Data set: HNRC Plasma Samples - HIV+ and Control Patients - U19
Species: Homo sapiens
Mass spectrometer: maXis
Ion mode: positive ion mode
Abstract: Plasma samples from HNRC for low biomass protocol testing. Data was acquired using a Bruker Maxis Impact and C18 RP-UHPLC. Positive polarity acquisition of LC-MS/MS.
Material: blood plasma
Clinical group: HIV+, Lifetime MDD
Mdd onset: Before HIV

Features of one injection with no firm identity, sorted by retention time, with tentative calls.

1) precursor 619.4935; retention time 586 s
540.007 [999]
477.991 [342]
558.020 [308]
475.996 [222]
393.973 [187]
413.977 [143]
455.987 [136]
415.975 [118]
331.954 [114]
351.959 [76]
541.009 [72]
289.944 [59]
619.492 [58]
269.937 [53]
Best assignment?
Tentative composition C36H68NaO6+. This ion alone may not settle the call. Some main peaks are unassigned, so the spectrum may be mixed.

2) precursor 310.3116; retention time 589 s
135.116 [999] C10H15+ (C10H25NO lost)
97.101 [946] C7H13+
275.281 [543]
102.092 [504] C5H12NO+
107.086 [504] C8H11+
95.085 [475] C7H11+
219.868 [441]
258.863 [402]
114.090 [393]
116.111 [388]
109.100 [378] C8H13+
268.301 [369] C18H38N+ (C2H2O lost)
Identity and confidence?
Likely formula C20H39NO ([M+H]+, ion C20H40NO+). (p = 0.75)

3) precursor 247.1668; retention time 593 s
124.087 [999] C6H10N3+ (C6H9N3 lost)
148.087 [251] C8H10N3+ (C4H9N3 lost)
165.114 [132] C8H13N4+ (C4H6N2 lost)
125.091 [96]
80.948 [53]
107.061 [45] C6H7N2+ (C6H12N4 lost)
Identity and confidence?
Tentative composition C12H19N6+. (p = 0.74)

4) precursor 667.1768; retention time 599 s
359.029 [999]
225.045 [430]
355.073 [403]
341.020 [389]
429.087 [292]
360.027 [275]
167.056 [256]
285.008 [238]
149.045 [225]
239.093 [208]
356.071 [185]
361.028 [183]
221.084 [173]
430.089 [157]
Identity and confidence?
Likely siloxane background ion. (p = 0.95)

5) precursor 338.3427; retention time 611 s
83.085 [999] C6H11+
97.101 [959] C7H13+
135.117 [873] C10H15+
121.101 [849] C9H13+
114.092 [820] C6H12NO+
338.342 [723] precursor
111.080 [718] C7H11O+
95.085 [626] C7H11+
149.133 [624] C11H17+ (C11H27NO lost)
303.305 [522] C22H39+ (H2O + NH3 lost)
109.101 [486] C8H13+
111.117 [459] C8H15+
97.064 [453] C6H9O+
128.108 [439] C7H14NO+
What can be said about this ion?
Likely formula C22H43NO ([M+H]+, ion C22H44NO+). Class: Fatty Acyls. (p = 0.96)

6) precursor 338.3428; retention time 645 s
83.085 [999] C6H11+
97.101 [815] C7H13+
338.341 [700] precursor
135.117 [667] C10H15+
149.133 [652] C11H17+ (C11H27NO lost)
95.085 [618] C7H11+
121.102 [599] C9H13+
100.075 [546] C5H10NO+
93.069 [473] C7H9+
81.068 [462]
109.101 [446] C8H13+
111.080 [411] C7H11O+
125.096 [400] C8H13O+
128.107 [399] C7H14NO+
What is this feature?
Likely formula C22H43NO ([M+H]+, ion C22H44NO+). Class: Fatty Acyls. (p = 0.96)

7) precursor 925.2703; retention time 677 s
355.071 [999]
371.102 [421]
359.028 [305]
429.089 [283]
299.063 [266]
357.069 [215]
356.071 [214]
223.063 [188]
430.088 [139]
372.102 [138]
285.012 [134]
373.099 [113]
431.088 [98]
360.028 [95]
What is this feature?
Likely siloxane background ion. (p = 0.95)

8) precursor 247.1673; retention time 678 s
124.087 [999] C6H10N3+ (C6H9N3 lost)
165.112 [203]
148.089 [137]
125.092 [58]
107.060 [57] C6H7N2+ (C6H12N4 lost)
83.060 [49] C4H7N2+ (C8H12N4 lost)
149.091 [33]
153.982 [32]
Identity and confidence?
Tentative composition C12H19N6+. (p = 0.74)

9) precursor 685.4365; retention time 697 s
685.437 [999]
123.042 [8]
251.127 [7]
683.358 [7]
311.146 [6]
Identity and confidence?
Tentative composition C42H63NaO4P+. This ion alone may not settle the call.

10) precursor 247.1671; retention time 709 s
124.087 [999] C6H10N3+ (C6H9N3 lost)
148.087 [227] C8H10N3+ (C4H9N3 lost)
165.114 [125] C8H13N4+ (C4H6N2 lost)
125.090 [76]
189.113 [40]
83.059 [32]
Identity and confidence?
Tentative composition C12H19N6+. (p = 0.74)

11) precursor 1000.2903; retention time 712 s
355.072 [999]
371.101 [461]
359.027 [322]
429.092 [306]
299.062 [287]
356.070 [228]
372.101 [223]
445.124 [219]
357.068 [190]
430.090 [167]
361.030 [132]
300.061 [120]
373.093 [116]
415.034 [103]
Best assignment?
Likely siloxane background ion. (p = 0.95)

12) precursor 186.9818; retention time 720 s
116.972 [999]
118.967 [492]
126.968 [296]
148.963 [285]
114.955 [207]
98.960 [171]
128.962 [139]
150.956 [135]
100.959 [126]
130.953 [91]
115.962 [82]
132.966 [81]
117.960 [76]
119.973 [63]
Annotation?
Likely inorganic or metal-containing ion. (p = 0.80)

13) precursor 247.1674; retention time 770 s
124.086 [999] C6H10N3+ (C6H9N3 lost)
148.085 [345]
107.061 [134] C6H7N2+ (C6H12N4 lost)
165.114 [106] C8H13N4+ (C4H6N2 lost)
83.060 [71] C4H7N2+ (C8H12N4 lost)
149.088 [43]
125.090 [36]
What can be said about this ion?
Tentative composition C12H19N6+. (p = 0.74)

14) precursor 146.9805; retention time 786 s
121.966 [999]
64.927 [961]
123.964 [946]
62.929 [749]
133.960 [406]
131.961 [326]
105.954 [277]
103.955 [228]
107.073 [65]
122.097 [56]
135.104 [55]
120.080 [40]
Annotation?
Likely inorganic or metal-containing ion. (p = 0.80)

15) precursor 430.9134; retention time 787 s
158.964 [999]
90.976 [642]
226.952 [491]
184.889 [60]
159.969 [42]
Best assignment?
Likely inorganic or metal-containing ion. (p = 0.80)

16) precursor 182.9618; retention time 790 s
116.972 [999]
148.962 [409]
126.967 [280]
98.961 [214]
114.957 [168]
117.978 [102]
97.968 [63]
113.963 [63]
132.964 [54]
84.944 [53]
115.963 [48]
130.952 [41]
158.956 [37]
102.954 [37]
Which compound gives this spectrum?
Likely inorganic or metal-containing ion. (p = 0.80)

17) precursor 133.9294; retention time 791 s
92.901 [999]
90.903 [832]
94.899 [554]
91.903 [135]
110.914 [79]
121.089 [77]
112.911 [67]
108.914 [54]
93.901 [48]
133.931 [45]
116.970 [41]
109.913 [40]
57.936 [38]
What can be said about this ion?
Likely inorganic or metal-containing ion. (p = 0.80)

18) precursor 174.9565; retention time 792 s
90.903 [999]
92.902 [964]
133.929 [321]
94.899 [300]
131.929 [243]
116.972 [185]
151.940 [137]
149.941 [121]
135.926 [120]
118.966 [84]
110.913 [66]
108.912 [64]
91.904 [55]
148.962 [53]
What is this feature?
Likely inorganic or metal-containing ion. (p = 0.80)

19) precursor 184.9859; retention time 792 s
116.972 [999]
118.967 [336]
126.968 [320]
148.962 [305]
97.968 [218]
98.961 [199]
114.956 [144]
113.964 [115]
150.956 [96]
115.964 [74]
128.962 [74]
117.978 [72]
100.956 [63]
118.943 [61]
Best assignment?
Likely inorganic or metal-containing ion. (p = 0.80)

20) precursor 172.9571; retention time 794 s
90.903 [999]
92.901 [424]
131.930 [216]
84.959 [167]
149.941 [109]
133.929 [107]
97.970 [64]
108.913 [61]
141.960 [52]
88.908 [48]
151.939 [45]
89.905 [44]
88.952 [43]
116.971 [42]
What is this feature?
Likely inorganic or metal-containing ion. (p = 0.80)

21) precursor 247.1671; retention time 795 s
124.087 [999] C6H10N3+ (C6H9N3 lost)
148.087 [288] C8H10N3+ (C4H9N3 lost)
226.893 [233]
84.959 [181]
215.903 [172]
192.912 [164]
174.900 [160]
190.873 [129]
197.891 [113]
156.891 [93]
179.879 [93]
208.883 [92]
125.089 [86]
180.885 [84]
Annotation?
Tentative composition C12H19N6+. (p = 0.88)

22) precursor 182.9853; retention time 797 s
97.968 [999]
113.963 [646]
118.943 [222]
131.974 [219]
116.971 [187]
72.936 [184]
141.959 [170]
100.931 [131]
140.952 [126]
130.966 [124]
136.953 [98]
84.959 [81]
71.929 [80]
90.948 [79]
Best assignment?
Likely inorganic or metal-containing ion. (p = 0.80)

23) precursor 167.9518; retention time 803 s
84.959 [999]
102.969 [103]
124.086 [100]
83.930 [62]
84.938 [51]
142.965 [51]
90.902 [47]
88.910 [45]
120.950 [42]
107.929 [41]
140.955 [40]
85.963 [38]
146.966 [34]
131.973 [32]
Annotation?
Likely inorganic or metal-containing ion. (p = 0.80)

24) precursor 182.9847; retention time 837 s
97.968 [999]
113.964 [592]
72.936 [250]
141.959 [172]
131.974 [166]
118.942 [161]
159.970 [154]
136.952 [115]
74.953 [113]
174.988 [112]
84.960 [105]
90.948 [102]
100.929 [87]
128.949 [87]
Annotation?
Likely inorganic or metal-containing ion. (p = 0.80)
